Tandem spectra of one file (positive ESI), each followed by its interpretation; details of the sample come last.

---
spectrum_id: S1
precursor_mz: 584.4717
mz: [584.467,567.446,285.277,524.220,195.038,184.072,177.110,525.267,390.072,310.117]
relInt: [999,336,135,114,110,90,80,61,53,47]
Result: Mass differences fit NH3 to 567.446. It comes off at 89 s.

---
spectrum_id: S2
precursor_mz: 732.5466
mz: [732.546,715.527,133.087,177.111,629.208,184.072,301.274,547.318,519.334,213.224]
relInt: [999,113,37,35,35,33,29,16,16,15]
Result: Tentative composition C36H78NO13+. It comes off at 96 s.

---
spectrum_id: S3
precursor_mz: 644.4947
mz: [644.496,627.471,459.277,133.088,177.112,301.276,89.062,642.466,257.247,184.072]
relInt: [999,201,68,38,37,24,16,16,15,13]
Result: [M+NH4]+ of C32H66O11; a weak lead is CCCCCCCCCCCCOCCOCCOCCOCCOCCOCCOCCOCCOCCOCCO or something close to it. It comes off at 98 s.
Candidates for C32H66O11 [M+NH4]+, with the chance of each: 0.53 CCCCCCCCCCCCOCCOCCOCCOCCOCCOCCOCCOCCOCCOCCO | 0.47 not listed
Peak formulas, by exact mass: m/z 177.112 C8H17O4+ | m/z 257.247 C16H33O2+ | m/z 301.276 C18H37O3+ | m/z 627.471 C32H67O11+ | m/z 644.496 C32H70NO11+ precursor

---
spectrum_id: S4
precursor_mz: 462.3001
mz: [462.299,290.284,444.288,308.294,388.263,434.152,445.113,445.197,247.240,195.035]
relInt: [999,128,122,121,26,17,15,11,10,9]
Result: Formula candidates: C23H45NO6P+ (58% of fragment height). The first would be C23H44NO6P as [M+H]+. Under C23H45NO6P+: assigned ions: 444.288 C23H43NO5P+, 388.263 C20H39NO4P+, 308.294 C20H38NO+, 290.284 C20H36N+. It comes off at 103 s.

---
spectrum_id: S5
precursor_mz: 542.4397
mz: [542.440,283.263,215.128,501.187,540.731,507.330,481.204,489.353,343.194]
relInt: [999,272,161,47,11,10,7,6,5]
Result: Formula candidates: C31H60NO6+ (58% of fragment height). It comes off at 106 s.

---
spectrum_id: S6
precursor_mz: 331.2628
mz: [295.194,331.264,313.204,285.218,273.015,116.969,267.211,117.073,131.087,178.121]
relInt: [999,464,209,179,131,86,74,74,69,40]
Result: The ion is C22H35O2+. This scan alone may not settle the call. Much of the strong signal is not assigned to this ion. It comes off at 135 s.

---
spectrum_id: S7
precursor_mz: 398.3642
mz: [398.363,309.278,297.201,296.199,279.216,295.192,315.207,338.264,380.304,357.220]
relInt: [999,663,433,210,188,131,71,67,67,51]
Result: The ion is C24H48NO3+. It comes off at 136 s.

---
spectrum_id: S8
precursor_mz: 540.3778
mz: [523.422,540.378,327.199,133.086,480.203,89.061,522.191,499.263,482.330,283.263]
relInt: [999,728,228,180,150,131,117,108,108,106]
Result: Fragments with one fitting formula: 133.086 C6H13O3+, 89.061 C4H9O2+. Often a marker: 133.086 (polyethylene glycol unit); isomers are possible. It comes off at 153 s.

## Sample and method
Organism listed for the study: Homo sapiens/Rattus norvegicus
Run details: method: QTOF positive mode
Project: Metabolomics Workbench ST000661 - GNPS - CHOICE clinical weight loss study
